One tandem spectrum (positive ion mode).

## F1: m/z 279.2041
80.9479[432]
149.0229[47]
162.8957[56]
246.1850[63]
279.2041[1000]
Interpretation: Ion formula probably C14H28N2NaO2+. This ion alone may not settle the call. RT = 246 s

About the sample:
Organism or sample type: Homo sapiens
MS platform: Q Exactive
Extract: methanol-water (4:1)
Material: blood plasma
Clinical group: sleep deprivation
Time: Visit1
Sampling clock time: 17:20
Method: C18 positive mode Q Exactive
Title: ONR Primary - Human-Plasma
Repository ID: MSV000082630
